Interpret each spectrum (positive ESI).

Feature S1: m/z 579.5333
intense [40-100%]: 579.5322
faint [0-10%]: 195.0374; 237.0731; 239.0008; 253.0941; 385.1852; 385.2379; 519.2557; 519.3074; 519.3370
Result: Unassigned. Retention time: 749 s.

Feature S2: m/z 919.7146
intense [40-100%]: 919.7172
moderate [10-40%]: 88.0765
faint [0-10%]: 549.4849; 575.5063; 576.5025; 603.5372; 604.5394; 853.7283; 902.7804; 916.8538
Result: Ion formula probably C57H100KO6+. Another ion of the same compound would help confirm this. Retention time: 623 s.

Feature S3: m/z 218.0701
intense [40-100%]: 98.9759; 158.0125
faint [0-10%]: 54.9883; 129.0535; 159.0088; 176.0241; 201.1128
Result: Probably not a sample metabolite as such: calcium adduct ion, CaC7H16NO4+. Retention time: 777 s.

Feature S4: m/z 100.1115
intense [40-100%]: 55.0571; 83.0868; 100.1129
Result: Ion formula probably C6H14N+. A better scan would help confirm this. Retention time: 675 s.

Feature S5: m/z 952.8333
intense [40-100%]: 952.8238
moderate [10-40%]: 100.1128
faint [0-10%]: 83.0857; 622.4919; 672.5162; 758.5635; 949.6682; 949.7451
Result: Small ions: 100.1128 C6H14N+, 83.0857 C6H11+. Retention time: 607 s.

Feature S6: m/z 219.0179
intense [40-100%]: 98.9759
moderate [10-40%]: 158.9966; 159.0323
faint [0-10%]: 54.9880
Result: Reads as metal adduct ion. Retention time: 1066 s.

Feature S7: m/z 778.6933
intense [40-100%]: 778.6898 [precursor]
moderate [10-40%]: 479.4099 [C30H55O4+]; 481.4258 [C30H57O4+]; 507.4449; 743.6241
faint [0-10%]: 505.4251 [C32H57O4+]; 519.4413 [C33H59O4+]; 561.4869 [C36H65O4+]; 575.5077 [C37H67O4+]; 603.5327 [C39H71O4+]
Result: The ion is C48H92NO6+. Likely class: Glycerolipids. Retention time: 586 s.

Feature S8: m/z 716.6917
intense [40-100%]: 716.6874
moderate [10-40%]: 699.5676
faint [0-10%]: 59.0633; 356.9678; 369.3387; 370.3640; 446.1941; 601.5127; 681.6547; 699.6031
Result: Mass differences fit H2O + NH3 to 681.6547. Retention time: 576 s.

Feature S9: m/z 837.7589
intense [40-100%]: 837.7630 [precursor]
moderate [10-40%]: 538.4873 [C33H64NO4+]; 564.5063; 578.5222
faint [0-10%]: 537.4875 [C34H65O4+]; 549.4833 [C30H65N2O6+]; 550.4904; 563.5010 [C31H67N2O6+]; 577.5193; 592.5378
Result: Ion formula probably C51H101N2O6+. Another ion of the same compound would help confirm this. Retention time: 624 s.

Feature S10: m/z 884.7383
intense [40-100%]: 884.7352 [precursor]
moderate [10-40%]: 573.4845; 575.5018 [C37H67O4+]; 867.7099 [C55H95O7+ (NH3 lost)]
faint [0-10%]: 577.5184 [C37H69O4+]; 599.5074 [C39H67O4+]; 601.5170 [C39H69O4+]; 611.4725; 625.5138; 849.7101
Result: Ion formula probably C55H98NO7+. Retention time: 579 s.

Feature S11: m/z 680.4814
intense [40-100%]: 663.4525 [C42H64O4P+ (NH3 lost)]
moderate [10-40%]: 369.3543 [C27H45+]; 495.2651 [C30H40O4P+]; 551.3294 [C34H48O4P+]; 607.3901 [C38H56O4P+ (C4H11N lost)]; 663.5535
faint [0-10%]: 295.2246; 439.1942
Result: [M+NH4]+ of C42H63O4P; best candidate, uncertain: Tris(2,4-di-tert-butylphenyl)phosphate, CC(C)(C)c1ccc(OP(=O)(Oc2ccc(C(C)(C)C)cc2C(C)(C)C)Oc2ccc(C(C)(C)C)cc2C(C)(C)C)c(C(C)(C)C)c1. Retention time: 576 s.
Chance of each structure for C42H63O4P [M+NH4]+: 61% Tris(2,4-di-tert-butylphenyl)phosphate, CC(C)(C)c1ccc(OP(=O)(Oc2ccc(C(C)(C)C)cc2C(C)(C)C)Oc2ccc(C(C)(C)C)cc2C(C)(C)C)c(C(C)(C)C)c1 | 4% tris(3,5-ditert-butylphenyl) phosphate, CC(C)(C)c1cc(OP(=O)(Oc2cc(C(C)(C)C)cc(C(C)(C)C)c2)Oc2cc(C(C)(C)C)cc(C(C)(C)C)c2)cc(C(C)(C)C)c1 | 35% other

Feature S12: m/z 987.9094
intense [40-100%]: 987.9098
moderate [10-40%]: 604.5334; 687.6260; 688.6308
faint [0-10%]: 603.5301; 606.5493; 685.6018; 686.6141; 690.6439; 714.6476
Result: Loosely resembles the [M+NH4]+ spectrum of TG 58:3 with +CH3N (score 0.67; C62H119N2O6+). Retention time: 679 s.

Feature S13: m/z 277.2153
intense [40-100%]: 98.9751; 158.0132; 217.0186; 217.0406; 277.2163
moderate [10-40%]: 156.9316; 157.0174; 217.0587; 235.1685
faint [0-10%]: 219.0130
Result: Ion formula probably C18H29O2+. The call may need more than this one scan. Much of the strong signal is not assigned to this ion. Retention time: 570 s.

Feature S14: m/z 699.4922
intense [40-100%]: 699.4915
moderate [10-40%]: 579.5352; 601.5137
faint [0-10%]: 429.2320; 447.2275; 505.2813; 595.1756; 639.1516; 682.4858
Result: Ion formula probably C37H73NaO8P+. A better scan would help confirm this. Retention time: 976 s.

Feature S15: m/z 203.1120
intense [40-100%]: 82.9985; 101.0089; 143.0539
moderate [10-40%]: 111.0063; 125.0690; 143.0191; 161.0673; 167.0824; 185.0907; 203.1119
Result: Unassigned. Retention time: 1085 s.

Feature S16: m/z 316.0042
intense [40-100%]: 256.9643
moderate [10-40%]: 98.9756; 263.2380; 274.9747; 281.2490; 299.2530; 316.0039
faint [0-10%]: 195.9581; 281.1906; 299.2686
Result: Reads as inorganic or metal-containing ion. Retention time: 995 s.

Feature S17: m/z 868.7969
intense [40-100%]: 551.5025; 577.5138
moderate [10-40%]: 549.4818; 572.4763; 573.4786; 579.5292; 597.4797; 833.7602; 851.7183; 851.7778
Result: Ion formula probably C53H106NO7+. Retention time: 577 s.

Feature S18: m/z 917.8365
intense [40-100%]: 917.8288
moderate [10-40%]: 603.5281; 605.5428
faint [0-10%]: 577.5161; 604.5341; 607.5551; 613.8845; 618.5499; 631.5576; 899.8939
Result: The ion is C58H110NO6+. What was isolated is the M+1 isotope of that ion. Retention time: 653 s.

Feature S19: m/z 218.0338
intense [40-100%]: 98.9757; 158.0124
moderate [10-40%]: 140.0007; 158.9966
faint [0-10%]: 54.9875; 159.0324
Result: Probably not a sample metabolite as such: calcium adduct ion, CaC6H12NO5+. Retention time: 1094 s.

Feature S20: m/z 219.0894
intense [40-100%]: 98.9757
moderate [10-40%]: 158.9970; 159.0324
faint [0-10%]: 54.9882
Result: Reads as metal adduct ion. Retention time: 1047 s.

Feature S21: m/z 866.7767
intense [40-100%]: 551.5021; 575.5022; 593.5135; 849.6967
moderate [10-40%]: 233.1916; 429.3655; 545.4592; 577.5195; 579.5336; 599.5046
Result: Ion formula probably C53H104NO7+. Retention time: 597 s.

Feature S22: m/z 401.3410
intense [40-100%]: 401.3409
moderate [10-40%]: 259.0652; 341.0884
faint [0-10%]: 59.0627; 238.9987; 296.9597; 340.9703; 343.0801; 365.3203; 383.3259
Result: Ion formula probably C27H45O2+. A better scan would help confirm this. Retention time: 806 s.

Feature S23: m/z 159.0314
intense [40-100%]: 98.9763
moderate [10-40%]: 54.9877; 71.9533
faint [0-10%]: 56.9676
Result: Reads as inorganic or metal-containing ion. Retention time: 975 s.

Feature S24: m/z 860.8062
intense [40-100%]: 561.5250 [C37H69O3+]; 563.5399 [C37H71O3+]; 587.5362
moderate [10-40%]: 565.5565 [C37H73O3+]; 575.5015 [C37H67O4+]; 589.5521; 601.5163; 843.7764
faint [0-10%]: 537.5286; 857.7303
Result: Ion formula probably C55H106NO5+. Another ion of the same compound would help confirm this. Retention time: 652 s.

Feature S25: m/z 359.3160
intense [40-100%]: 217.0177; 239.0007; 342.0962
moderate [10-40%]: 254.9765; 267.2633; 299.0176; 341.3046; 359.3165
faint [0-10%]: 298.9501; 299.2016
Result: The ion is C21H43O4+. Retention time: 686 s.

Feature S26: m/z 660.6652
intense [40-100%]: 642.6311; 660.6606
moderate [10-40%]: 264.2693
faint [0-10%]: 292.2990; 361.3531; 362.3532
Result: Candidate ion formulas, none certain: C44H86NO2+ (score 0.77, explains 60%). Under C44H86NO2+: fragments: 292.2990 C20H38N+, 264.2693 C18H34N+. Retention time: 561 s.

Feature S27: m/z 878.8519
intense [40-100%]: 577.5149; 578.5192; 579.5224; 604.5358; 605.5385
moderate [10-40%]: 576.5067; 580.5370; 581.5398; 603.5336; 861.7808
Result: Ion formula probably C56H112NO5+. Much of the strong signal is not assigned to this ion. Retention time: 640 s.

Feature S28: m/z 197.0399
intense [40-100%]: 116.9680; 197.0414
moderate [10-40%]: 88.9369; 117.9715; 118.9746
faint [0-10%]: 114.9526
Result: Reads as inorganic or metal-containing ion. Retention time: 838 s.

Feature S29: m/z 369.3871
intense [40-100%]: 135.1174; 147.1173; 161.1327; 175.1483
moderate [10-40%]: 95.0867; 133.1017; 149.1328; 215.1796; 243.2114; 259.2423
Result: Small ions: 161.1327 C12H17+, 149.1328 C11H17+, 147.1173 C11H15+, 135.1174 C10H15+, 133.1017 C10H13+. Retention time: 647 s.

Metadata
Organism: Homo sapiens
Treatment: electroconvulsive therapy
Clinical group: treatment-resistant depression
Time: about 3 weeks, before tenth ECT
Method: QTOF positive mode
Material: blood plasma
Project: Metabolomics Workbench ST000775 - GNPS - Michigan Biomarkers for Refractory Depression (Bluebird) metabolomics pilot study
MassIVE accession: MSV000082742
